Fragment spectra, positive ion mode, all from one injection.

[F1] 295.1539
strong (>30%): 103.0757 [C5H11O2+ (loss of C11H12O3)] 295.1515 [C16H23O5+ precursor] 59.0499 [C3H7O+]
medium (5-30%): 149.0960 [C10H13O+ (loss of C6H10O4)] 147.0804 [C10H11O+ (loss of C6H12O4)] 277.1434 [C16H21O4+ (loss of H2O)] 259.1334 [C16H19O3+ (loss of 2 H2O)] 95.0496 [C6H7O+] 191.1069 [C12H15O2+ (loss of C4H8O3)] 161.0963 [C11H13O+ (loss of C5H10O4)] 75.0447 [C3H7O2+] 173.0965 [C12H13O+ (loss of C4H10O4)] 93.0705 [C7H9+] 145.1014 [C11H13+ (loss of C5H10O5)] 189.0913 [C12H13O2+ (loss of C4H10O3)] 111.0444 [C6H7O2+ (loss of C10H16O3)] 131.0857 [C10H11+ (loss of C6H12O5)] 203.1065 [C13H15O2+ (loss of C3H8O3)] 109.0651 [C7H9O+ (loss of C9H14O4)] 161.1172 [C8H17O3+ (loss of C8H6O2)] 159.0802 [C11H11O+ (loss of C5H12O4)] 175.1119 [C12H15O+ (loss of C4H8O4)] 217.1223 [C14H17O2+ (loss of C2H6O3)] 277.1991 185.0968 [C13H13O+ (loss of C3H10O4)] 107.0858 [C8H11+ (loss of C8H12O5)] 263.1832 235.1326 [C14H19O3+ (loss of C2H4O2)] 263.0833 143.0854 [C11H11+ (loss of C5H12O5)] 157.1014 [C12H13+ (loss of C4H10O5)] 201.0909 [C13H13O2+ (loss of C3H10O3)] 119.0860 [C9H11+ (loss of C7H12O5)]
weak (<5%): 215.1065 [C14H15O2+ (loss of C2H8O3)] 81.0705 [C6H9+] 221.1175 [C13H17O3+ (loss of C3H6O2)]
Result: Ion C16H23O5+, likely [M+H]+ of C16H22O5; structure open. (p = 0.76). Elutes at 291 s.

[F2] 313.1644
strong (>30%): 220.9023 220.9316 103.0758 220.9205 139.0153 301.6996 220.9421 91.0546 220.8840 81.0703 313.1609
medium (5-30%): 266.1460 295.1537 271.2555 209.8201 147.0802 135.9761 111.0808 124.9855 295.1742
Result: Composition C16H25O6+; not identified further. This ion alone may not settle the call. Elutes at 291 s.

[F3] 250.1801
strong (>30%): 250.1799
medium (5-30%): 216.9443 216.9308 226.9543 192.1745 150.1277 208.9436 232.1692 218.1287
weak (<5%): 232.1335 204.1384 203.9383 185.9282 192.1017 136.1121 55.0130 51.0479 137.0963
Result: Mass differences fit H2O to 232.1692, C2H6O to 204.1384. By mass alone: 150.1277 C10H16N+, 137.0963 C9H13O+, 136.1121 C9H14N+. No confident formula. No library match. Elutes at 292 s.

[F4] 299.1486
strong (>30%): 183.1016 [C10H15O3+ (loss of C5H8O3)] 99.0445 [C5H7O2+] 216.9045
medium (5-30%): 165.0911 [C10H13O2+ (loss of C5H10O4)] 123.0806 [C8H11O+ (loss of C7H12O5)] 119.0857 [C9H11+ (loss of C6H12O6)] 147.0804 [C10H11O+ (loss of C5H12O5)] 155.1067 [C9H15O2+ (loss of C6H8O4)] 71.0498 [C4H7O+] 125.0600 [C7H9O2+ (loss of C8H14O4)] 95.0860 [C7H11+] 81.0705 [C6H9+] 137.0961 [C9H13O+ (loss of C6H10O5)]
weak (<5%): 263.1277 127.0754 109.1013 201.1120 207.1380
Result: Ion C15H23O6+, likely [M+H]+ of C15H22O6; structure open. (p = 0.90). Elutes at 294 s.

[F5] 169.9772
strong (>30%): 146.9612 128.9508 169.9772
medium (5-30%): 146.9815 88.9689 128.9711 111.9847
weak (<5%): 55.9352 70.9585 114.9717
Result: Reads as inorganic or metal-containing ion. (p = 0.80). Elutes at 295 s.

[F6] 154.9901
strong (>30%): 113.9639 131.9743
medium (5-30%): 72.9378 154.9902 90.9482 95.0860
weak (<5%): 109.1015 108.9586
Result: Reads as inorganic or metal-containing ion. (p = 0.80). Elutes at 295 s.

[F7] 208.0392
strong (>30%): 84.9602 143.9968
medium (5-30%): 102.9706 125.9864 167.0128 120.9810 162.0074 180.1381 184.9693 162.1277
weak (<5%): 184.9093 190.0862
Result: Likely calcium adduct ion: CaC7H10N3O2+. (p = 0.80). Elutes at 298 s.

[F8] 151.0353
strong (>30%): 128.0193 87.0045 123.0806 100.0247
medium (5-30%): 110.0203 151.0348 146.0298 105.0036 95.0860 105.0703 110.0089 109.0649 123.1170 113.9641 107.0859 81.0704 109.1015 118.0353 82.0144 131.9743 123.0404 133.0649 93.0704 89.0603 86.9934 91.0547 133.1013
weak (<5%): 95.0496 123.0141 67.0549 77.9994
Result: No confident formula. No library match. Elutes at 300 s.

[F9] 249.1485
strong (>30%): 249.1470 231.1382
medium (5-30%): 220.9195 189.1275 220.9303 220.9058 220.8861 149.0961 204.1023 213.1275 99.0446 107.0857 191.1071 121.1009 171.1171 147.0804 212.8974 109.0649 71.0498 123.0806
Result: Mass differences fit H2O to 231.1382, 2 H2O to 213.1275, C2H4O2 to 189.1275. By mass alone: 171.1171 C13H15+, 149.0961 C10H13O+, 147.0804 C10H11O+, 123.0806 C8H11O+, 121.1009 C9H13+, 109.0649 C7H9O+, 107.0857 C8H11+, 99.0446 C5H7O2+. No confident formula. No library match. Elutes at 301 s.

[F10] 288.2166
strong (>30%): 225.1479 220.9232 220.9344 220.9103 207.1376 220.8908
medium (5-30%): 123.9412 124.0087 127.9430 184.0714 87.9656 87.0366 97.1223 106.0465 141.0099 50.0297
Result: Best ion formula, uncertain: C15H30NO4+. Elutes at 303 s.

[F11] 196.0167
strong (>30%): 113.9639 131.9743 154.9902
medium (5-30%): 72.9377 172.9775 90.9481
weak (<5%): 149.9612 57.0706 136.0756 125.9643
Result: Reads as inorganic or metal-containing ion. (p = 0.80). Elutes at 307 s.

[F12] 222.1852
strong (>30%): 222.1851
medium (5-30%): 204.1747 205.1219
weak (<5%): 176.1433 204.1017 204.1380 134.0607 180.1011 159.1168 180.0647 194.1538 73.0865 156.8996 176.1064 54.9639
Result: Ion C14H24NO+, likely [M+H]+ of C14H23NO; structure open. Elutes at 307 s.

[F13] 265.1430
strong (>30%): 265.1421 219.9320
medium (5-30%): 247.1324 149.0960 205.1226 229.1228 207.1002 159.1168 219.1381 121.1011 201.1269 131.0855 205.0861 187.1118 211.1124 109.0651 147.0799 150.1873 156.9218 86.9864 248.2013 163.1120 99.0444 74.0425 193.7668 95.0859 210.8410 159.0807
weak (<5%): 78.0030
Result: Mass differences fit H2O to 247.1324, 2 H2O to 229.1228, CH2O2 to 219.1381, C2H4O2 to 205.1226. By mass alone: 163.1120 C11H15O+, 159.1168 C12H15+, 149.0960 C10H13O+, 131.0855 C10H11+, 121.1011 C9H13+, 109.0651 C7H9O+, 99.0444 C5H7O2+, 95.0859 C7H11+. No confident formula. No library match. Elutes at 308 s.

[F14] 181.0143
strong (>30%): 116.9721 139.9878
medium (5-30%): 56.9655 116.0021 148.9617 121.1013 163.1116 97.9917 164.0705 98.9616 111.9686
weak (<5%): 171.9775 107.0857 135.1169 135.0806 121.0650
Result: Reads as inorganic or metal-containing ion. (p = 0.80). Elutes at 308 s.

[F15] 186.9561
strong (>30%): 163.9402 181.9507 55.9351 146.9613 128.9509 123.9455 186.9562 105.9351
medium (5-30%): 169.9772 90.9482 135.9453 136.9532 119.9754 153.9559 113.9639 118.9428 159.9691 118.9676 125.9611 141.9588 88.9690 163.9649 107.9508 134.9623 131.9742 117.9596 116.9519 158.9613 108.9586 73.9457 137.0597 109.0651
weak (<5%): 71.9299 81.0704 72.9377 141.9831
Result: Reads as inorganic or metal-containing ion. (p = 0.80). Elutes at 309 s.

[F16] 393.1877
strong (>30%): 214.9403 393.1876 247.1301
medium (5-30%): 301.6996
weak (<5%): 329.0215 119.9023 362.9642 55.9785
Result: Best ion formula, uncertain: C19H30NaO7+. This scan alone may not settle the call. Elutes at 311 s.

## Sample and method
Study organism: Synechococcus and Environmental
Acquired on: Q-Exactive HF
Preparation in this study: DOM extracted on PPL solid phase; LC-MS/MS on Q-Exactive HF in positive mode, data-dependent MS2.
Sample metadata: method: Q-Exactive HF, positive mode, MS2
Project: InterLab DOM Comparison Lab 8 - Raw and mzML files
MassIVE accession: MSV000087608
